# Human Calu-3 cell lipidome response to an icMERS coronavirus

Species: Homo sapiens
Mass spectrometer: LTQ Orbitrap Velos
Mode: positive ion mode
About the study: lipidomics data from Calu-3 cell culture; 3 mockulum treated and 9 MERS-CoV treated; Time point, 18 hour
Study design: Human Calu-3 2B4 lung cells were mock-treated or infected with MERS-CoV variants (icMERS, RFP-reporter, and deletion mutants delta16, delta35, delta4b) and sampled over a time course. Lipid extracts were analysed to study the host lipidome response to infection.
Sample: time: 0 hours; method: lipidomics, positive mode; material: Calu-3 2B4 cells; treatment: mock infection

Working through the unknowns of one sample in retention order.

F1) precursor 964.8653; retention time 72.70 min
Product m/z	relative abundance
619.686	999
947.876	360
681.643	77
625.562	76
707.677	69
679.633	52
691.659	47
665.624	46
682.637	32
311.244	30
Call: Ion formula probably C63H114NO5+. A better scan would help confirm this.

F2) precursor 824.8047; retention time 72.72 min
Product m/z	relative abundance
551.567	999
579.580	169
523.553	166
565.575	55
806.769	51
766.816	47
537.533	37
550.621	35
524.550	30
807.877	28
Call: Ion formula probably C52H106NO5+. A better scan would help confirm this.

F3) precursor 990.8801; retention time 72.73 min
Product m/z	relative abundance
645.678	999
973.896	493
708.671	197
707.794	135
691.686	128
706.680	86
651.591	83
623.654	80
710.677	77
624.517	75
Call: Ion formula probably C65H116NO5+. A better scan would help confirm this.
Assigned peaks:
  651.591 C41H79O5+

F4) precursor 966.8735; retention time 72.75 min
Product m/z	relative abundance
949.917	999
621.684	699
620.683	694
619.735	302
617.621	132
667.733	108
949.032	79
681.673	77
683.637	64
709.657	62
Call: Ion formula probably C63H114NO5+. The selected precursor is its M+2 isotope peak.

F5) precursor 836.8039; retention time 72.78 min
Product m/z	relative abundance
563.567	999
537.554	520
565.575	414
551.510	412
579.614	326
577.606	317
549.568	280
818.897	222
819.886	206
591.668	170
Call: Ion formula probably C53H106NO5+.

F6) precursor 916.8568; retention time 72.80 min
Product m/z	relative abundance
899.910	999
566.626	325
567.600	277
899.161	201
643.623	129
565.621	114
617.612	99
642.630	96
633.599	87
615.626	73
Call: Ion formula probably C59H112NO5+. The selected precursor is its M+2 isotope peak.

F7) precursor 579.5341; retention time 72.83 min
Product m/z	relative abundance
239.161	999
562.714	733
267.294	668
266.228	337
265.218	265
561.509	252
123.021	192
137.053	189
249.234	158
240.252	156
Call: Ion formula C37H71O4+; adduct and structure open. A better scan would help confirm this. Some main peaks are unassigned, so the spectrum may be mixed.

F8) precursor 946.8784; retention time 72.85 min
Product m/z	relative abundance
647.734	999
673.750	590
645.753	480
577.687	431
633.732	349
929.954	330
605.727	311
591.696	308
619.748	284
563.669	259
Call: Ion formula probably C60H116NO6+.

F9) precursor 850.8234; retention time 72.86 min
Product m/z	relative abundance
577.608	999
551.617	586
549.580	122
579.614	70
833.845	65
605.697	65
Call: Ion formula probably C54H108NO5+. A better scan would help confirm this.

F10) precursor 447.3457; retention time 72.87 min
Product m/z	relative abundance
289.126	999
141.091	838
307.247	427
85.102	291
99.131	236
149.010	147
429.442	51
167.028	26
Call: Ion formula probably C28H47O4+. A better scan would help confirm this. Some main peaks are unassigned, so the spectrum may be mixed.

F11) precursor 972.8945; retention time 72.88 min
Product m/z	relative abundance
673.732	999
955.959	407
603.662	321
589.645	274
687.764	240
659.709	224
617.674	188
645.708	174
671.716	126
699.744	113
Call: Ion formula probably C62H118NO6+. A better scan would help confirm this.

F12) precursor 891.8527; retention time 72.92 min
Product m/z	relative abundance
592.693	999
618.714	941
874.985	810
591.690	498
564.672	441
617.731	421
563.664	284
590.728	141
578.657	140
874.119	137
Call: Ion formula probably C57H112NO5+. The selected precursor is its M+1 isotope peak.

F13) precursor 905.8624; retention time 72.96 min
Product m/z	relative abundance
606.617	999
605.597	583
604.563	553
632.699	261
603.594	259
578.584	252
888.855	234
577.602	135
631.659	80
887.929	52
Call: Ion formula probably C57H113N2O5+. This ion alone may not settle the call.
Assigned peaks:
  577.602 C38H77N2O+
  578.584 C38H76NO2+
  605.597 C39H77N2O2+
  606.617 C40H80NO2+

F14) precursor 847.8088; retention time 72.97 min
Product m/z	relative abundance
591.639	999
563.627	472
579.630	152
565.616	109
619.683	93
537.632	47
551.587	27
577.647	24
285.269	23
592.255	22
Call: Ion formula probably C55H107O5+. A better scan would help confirm this.

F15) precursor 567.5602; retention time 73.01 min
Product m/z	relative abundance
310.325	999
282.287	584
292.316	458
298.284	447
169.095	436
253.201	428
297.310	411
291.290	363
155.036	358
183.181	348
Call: Ion formula probably C39H71N2+. A better scan would help confirm this. Some main peaks are unassigned, so the spectrum may be mixed.
